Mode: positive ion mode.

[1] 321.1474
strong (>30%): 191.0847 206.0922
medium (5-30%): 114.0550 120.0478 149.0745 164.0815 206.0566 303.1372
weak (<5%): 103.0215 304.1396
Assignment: Precursor loses H2O to 303.1372. By mass alone: 114.0550 C5H8NO2+. tR 0.7 min.

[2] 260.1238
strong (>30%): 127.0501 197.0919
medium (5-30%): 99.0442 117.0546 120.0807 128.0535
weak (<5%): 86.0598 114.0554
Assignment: [M+NH4]+ of C10H14N2O5, probably Thymidine, Cc1cn(C2CC(O)C(CO)O2)c(=O)[nH]c1=O. Class: Pyrimidine nucleosides. tR 0.9 min.
Chance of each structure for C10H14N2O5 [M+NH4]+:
  0.75 Thymidine, Cc1cn(C2CC(O)C(CO)O2)c(=O)[nH]c1=O
  0.25 none of these
Assigned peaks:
  197.0919: C9H13N2O3+ (CH5NO2 lost)
  127.0501: C5H7N2O2+ from *n1cc(C)c(=O)[nH]c1=O
  120.0807: C8H10N+ (C2H8N2O5 lost)
  117.0546: C5H9O3+ from *C1CC(O)C(CO)O1
  99.0442: C5H7O2+ (C5H11N3O3 lost)

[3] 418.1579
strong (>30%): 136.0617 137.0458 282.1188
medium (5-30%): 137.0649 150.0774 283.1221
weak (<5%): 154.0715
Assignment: By mass alone: 150.0774 C6H8N5+, 137.0458 C5H5N4O+, 136.0617 C5H6N5+. Commonly read as 136.0617 (protonated adenine), though other structures fit. tR 1.5 min.

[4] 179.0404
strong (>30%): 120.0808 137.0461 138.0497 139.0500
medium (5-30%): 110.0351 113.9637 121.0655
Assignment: By mass alone: 110.0351 C4H4N3O+. tR 2.5 min.

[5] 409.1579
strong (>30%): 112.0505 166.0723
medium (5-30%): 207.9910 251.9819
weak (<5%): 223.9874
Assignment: By mass alone: 166.0723 C6H8N5O+, 112.0505 C4H6N3O+. tR 3.1 min.

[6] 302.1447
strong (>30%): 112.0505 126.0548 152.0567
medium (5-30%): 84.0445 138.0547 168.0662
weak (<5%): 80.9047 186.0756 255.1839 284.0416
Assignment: By mass alone: 112.0505 C4H6N3O+, 84.0445 C4H6NO+. tR 3.2 min.

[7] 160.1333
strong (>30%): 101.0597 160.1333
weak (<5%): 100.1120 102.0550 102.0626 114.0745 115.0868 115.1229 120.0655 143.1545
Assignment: The ion is C8H18NO2+. This scan alone may not settle the call. tR 5.7 min.
Assigned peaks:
  160.1333: C8H18NO2+ (precursor)
  102.0550: C4H8NO2+ (C4H10 lost)
  101.0597: C5H9O2+ (C3H9N lost)
  100.1120: C6H14N+ (C2H4O2 lost)

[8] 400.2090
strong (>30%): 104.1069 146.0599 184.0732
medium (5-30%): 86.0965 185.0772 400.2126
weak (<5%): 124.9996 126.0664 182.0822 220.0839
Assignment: Tentatively the lipid LPC 8:0;O (C16H34NO8P, [M+H]+). tR 6.0 min.
Assigned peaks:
  400.2126: C16H35NO8P+ (precursor)
  184.0732: C5H15NO4P+
  146.0599: C9H8NO+
  104.1069: C5H14NO+
  86.0965: C5H12N+

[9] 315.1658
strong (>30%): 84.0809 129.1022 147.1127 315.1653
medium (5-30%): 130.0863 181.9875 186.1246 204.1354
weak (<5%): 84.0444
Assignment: Ion C13H23N4O5+, likely [M+H]+ of C13H22N4O5; structure open. tR 6.1 min.
Chance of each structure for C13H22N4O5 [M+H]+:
  0.30 PyroGlu-Gly-Lys, NCCCCC(NC(=O)CNC(=O)C1CCC(=O)N1)C(=O)O
  0.70 none of these
Assigned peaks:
  315.1653: C13H23N4O5+ (precursor)
  147.1127: C6H15N2O2+ (C7H8N2O3 lost)
  130.0863: C6H12NO2+ (C7H11N3O3 lost)
  129.1022: C6H13N2O+ (C7H10N2O4 lost)
  84.0809: C5H10N+
  84.0444: C4H6NO+

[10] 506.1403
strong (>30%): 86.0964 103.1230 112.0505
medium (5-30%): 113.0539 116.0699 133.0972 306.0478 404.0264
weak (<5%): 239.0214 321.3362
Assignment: Ranked ion formulas (unconfirmed): C22H24N3O11+ (score 0.62, explains 86%). The first would be C22H23N3O11 as [M+H]+. If C22H24N3O11+: main product ions: 404.0264 C17H10NO11+, 133.0972 C5H13N2O2+, 116.0699 C5H10NO2+, 112.0505 C4H6N3O+, 103.1230 C5H15N2+, 86.0964 C5H12N+. tR 6.3 min.

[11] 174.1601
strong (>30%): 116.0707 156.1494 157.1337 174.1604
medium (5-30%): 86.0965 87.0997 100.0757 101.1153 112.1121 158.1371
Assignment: Ion C8H20N3O+, likely [M+H]+ of C8H19N3O; structure open. tR 6.6 min.
Chance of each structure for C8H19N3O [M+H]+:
  0.12 N-[3-(3-aminopropylamino)propyl]acetamide, CC(=O)NCCCNCCCN
  0.08 N,N-bis(3-aminopropyl)acetamide, CC(=O)N(CCCN)CCCN
  0.05 CC(=O)NCCCCNCCN (in silico)
  0.75 none of these
Assigned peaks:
  174.1604: C8H20N3O+ (precursor)
  157.1337: C8H17N2O+ (NH3 lost)
  156.1494: C8H18N3+ (H2O lost)
  112.1121: C7H14N+ (CH6N2O lost)
  100.0757: C5H10NO+ (C3H10N2 lost)
  86.0965: C5H12N+ (C3H8N2O lost)

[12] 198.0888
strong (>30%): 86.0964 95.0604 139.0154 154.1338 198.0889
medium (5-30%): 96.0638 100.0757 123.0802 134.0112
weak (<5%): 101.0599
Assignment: The ion is C6H17NO4P+. tR 6.8 min.

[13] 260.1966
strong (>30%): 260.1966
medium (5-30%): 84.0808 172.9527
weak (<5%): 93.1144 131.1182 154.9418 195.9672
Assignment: By mass alone: 131.1182 C6H15N2O+, 84.0808 C5H10N+. Commonly read as 84.0808 (lysine or pipecolate immonium), though other structures fit. tR 7.2 min.

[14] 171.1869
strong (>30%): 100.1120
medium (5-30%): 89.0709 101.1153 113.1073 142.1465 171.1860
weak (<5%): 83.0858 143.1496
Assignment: By mass alone: 113.1073 C6H13N2+, 100.1120 C6H14N+. tR 12.6 min.

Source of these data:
Source: Homo sapiens
MS platform: Q Exactive
Sample: treatment: tobramycin; method: HILIC positive DDA Q Exactive; extract: methanol, then water/methanol 4:1; material: sputum; clinical group: cystic fibrosis
Project: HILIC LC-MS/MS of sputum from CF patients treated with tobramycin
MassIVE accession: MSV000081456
